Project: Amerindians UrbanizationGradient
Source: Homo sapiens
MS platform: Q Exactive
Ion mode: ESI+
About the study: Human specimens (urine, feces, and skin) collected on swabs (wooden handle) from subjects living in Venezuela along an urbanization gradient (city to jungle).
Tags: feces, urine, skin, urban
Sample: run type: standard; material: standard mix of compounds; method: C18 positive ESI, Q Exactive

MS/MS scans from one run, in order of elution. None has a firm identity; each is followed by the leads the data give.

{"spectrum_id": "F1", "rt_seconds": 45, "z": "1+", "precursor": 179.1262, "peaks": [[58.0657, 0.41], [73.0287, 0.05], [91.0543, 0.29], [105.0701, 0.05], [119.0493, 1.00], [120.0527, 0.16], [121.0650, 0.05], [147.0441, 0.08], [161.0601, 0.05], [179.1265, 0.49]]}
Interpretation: Ion formula C11H16NO+; adduct and structure open. The selected precursor is its M+1 isotope peak. (p = 0.98)

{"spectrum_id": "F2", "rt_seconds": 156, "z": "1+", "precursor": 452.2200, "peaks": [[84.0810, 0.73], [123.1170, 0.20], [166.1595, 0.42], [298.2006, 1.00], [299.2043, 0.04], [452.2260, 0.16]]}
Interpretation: Small ions: 166.1595 C11H20N+, 123.1170 C9H15+, 84.0810 C5H10N+. Often a marker: 84.0810 (lysine or pipecolate immonium); isomers are possible.

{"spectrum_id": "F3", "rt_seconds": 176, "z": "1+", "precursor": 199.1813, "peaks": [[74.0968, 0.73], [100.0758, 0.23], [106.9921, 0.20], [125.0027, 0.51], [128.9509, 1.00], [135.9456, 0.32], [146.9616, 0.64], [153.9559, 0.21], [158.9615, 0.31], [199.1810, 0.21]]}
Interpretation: Tentative composition C11H23N2O+. The call may need more than this one scan. Some main peaks are unassigned, so the spectrum may be mixed.

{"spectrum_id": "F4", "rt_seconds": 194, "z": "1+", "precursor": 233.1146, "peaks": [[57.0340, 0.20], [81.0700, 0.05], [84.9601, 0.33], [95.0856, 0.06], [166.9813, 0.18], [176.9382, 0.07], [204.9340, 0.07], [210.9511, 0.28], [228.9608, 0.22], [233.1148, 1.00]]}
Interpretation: Reads as inorganic or metal-containing ion. (p = 0.80)

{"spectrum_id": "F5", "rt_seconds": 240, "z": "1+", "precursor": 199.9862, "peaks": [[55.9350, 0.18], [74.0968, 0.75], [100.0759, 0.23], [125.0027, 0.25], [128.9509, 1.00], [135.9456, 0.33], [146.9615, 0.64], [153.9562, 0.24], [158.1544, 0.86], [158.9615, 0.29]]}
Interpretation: Reads as inorganic or metal-containing ion. (p = 0.80)

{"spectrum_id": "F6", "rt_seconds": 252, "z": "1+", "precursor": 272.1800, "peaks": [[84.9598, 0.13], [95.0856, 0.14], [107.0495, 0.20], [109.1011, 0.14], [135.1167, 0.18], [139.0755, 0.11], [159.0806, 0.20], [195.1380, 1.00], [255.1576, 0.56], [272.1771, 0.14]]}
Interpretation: Small ions: 135.1167 C10H15+, 109.1011 C8H13+, 95.0856 C7H11+.

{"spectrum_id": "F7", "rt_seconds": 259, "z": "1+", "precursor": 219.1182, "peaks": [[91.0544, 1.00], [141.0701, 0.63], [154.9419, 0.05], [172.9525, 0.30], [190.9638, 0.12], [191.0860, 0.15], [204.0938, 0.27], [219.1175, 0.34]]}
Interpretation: Tentative composition C17H15+. The call may need more than this one scan. (p = 0.83).
Assigned peaks: 91.0544 C7H7+; 141.0701 C11H9+ loss of C6H6; 191.0860 C15H11+ loss of C2H4; 204.0938 C16H12+•; 219.1175 C17H15+ (precursor)

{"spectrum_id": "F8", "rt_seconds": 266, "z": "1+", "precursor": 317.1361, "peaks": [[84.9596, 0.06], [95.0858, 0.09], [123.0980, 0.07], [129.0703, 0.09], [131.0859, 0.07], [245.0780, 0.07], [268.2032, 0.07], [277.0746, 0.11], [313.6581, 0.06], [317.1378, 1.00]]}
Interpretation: Ion formula C16H22NaO5+; adduct and structure open. This scan alone may not settle the call.

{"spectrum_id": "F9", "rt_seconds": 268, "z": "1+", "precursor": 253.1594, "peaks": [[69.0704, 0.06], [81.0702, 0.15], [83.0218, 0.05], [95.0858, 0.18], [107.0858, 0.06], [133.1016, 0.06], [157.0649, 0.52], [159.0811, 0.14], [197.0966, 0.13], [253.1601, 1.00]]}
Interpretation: Tentative composition C18H21O+. (p = 0.89).
Assigned peaks: 69.0704 C5H9+; 81.0702 C6H9+; 95.0858 C7H11+; 107.0858 C8H11+; 133.1016 C10H13+; 157.0649 C11H9O+ loss of C7H12; 159.0811 C11H11O+ loss of C7H10; 197.0966 C14H13O+ loss of C4H8; 253.1601 C18H21O+ (precursor)
Candidates, with the chance of each: CC12CCCC1C1C=C=c3cc(O)ccc3=C1CC2 as [M+H]+, p=0.09; CC12CCC3c4ccc(O)cc4C=CC3C1CCC2O as [M+H-H2O]+, p=0.04; something else, p=0.87

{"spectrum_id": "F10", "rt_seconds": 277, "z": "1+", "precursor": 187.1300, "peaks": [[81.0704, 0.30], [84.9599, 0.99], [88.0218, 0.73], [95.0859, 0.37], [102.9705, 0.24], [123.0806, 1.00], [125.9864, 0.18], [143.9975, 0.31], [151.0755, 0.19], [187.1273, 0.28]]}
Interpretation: No confident match or formula.

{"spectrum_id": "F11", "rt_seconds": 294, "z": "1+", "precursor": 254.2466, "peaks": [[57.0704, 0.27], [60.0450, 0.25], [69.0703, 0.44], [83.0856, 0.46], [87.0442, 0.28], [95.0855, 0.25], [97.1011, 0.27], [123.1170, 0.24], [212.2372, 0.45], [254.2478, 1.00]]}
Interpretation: Tentative composition C16H32NO+. Another ion of the same compound would help confirm this. (p = 0.68).
Assigned peaks: 57.0704 C4H9+; 60.0450 C2H6NO+; 69.0703 C5H9+; 83.0856 C6H11+; 95.0855 C7H11+; 97.1011 C7H13+; 123.1170 C9H15+; 212.2372 C14H30N+ loss of C2H2O; 254.2478 C16H32NO+ (precursor)

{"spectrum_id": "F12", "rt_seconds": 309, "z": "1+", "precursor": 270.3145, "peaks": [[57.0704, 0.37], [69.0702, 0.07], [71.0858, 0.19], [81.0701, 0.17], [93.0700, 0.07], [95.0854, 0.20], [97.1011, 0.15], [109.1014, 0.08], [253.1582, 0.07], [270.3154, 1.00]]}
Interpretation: Ion formula C18H40N+; adduct and structure open.

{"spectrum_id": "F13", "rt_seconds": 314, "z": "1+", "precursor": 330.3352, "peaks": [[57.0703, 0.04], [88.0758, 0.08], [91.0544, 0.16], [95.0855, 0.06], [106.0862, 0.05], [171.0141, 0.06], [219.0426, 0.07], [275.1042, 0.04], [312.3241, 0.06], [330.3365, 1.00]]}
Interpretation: Tentative composition C20H44NO2+. This scan alone may not settle the call.

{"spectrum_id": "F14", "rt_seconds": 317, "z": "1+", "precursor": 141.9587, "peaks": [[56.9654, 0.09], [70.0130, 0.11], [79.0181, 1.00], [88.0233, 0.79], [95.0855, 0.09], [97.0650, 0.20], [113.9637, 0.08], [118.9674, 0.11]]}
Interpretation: Unknown.

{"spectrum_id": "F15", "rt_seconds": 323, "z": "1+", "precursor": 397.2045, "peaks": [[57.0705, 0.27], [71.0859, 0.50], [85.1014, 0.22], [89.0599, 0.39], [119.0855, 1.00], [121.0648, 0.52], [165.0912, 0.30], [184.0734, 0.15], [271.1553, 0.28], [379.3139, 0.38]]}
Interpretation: Small ions: 119.0855 C9H11+, 89.0599 C4H9O2+, 85.1014 C6H13+, 71.0859 C5H11+, 57.0705 C4H9+. Often a marker: 89.0599 (polyethylene glycol unit); isomers are possible. Tentative formulas, best first: C21H33O5S+, score 0.22.

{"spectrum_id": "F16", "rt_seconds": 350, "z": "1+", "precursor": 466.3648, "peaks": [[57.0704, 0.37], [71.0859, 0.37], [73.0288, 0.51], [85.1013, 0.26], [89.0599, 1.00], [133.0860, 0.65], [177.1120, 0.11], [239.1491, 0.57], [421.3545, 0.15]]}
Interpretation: Small ions: 89.0599 C4H9O2+, 85.1013 C6H13+, 73.0288 C3H5O2+, 71.0859 C5H11+, 57.0704 C4H9+. Often a marker: 89.0599 (polyethylene glycol unit); isomers are possible.

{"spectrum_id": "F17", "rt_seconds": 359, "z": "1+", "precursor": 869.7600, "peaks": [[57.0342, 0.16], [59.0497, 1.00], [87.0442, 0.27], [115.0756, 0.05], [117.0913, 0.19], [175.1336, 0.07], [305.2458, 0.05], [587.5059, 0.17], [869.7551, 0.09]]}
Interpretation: Tentative composition C54H102NaO6+.
Assigned peaks: 57.0342 C3H5O+; 59.0497 C3H7O+; 87.0442 C4H7O2+; 115.0756 C6H11O2+; 117.0913 C6H13O2+; 175.1336 C9H19O3+; 305.2458 C18H34NaO2+; 587.5059 C38H67O4+; 869.7551 C54H102NaO6+ (precursor)

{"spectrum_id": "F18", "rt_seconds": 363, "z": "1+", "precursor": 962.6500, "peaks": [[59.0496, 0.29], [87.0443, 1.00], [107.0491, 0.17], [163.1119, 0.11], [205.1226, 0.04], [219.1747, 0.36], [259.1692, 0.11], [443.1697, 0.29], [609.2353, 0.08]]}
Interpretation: Small ions: 87.0443 C4H7O2+, 59.0496 C3H7O+.

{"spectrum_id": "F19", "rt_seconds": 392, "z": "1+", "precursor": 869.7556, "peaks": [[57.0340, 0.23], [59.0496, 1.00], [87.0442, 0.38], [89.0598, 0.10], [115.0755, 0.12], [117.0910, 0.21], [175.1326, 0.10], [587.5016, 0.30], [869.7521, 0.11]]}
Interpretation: Tentative composition C54H102NaO6+.
Assigned peaks: 57.0340 C3H5O+; 59.0496 C3H7O+; 87.0442 C4H7O2+; 115.0755 C6H11O2+; 117.0910 C6H13O2+; 175.1326 C9H19O3+; 869.7521 C54H102NaO6+ (precursor)

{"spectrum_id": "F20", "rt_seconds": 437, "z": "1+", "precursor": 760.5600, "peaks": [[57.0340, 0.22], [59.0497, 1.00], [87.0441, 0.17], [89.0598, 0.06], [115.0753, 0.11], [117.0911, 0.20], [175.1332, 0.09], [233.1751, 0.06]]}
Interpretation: Small ions: 89.0598 C4H9O2+, 87.0441 C4H7O2+, 59.0497 C3H7O+, 57.0340 C3H5O+.

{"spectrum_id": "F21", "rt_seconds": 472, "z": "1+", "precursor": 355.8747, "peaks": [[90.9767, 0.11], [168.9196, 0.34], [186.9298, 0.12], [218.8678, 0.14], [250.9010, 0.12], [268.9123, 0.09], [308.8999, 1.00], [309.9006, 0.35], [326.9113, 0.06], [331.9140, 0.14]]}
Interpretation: Reads as inorganic or metal-containing ion. (p = 0.80)
